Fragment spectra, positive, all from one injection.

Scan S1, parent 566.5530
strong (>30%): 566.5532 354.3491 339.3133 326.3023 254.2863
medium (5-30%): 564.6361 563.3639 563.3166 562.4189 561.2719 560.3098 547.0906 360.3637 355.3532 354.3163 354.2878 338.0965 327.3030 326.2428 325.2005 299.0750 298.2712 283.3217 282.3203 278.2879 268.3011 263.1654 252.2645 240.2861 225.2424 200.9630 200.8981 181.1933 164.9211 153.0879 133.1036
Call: Candidate ion formulas, none certain: C36H72NO3+, score 0.26. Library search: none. RT 9.9 min.

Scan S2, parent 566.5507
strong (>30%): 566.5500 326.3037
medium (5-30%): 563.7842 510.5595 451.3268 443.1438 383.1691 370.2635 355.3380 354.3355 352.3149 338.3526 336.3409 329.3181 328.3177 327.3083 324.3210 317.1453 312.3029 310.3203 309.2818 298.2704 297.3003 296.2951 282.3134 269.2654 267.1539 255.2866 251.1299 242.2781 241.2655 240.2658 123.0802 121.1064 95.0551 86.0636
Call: Best ion formula, uncertain: C36H72NO3+. RT 9.9 min.

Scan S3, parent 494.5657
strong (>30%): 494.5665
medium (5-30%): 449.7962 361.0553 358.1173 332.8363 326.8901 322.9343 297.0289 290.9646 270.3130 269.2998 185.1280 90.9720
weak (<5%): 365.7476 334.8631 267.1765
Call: Best ion formula, uncertain: C34H72N+. A better scan would help confirm this. RT 9.9 min.

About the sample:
Acquired on: maXis
This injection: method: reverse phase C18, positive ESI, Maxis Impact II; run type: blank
Project: Lululemon clothes study
Keywords: clothes, beauty
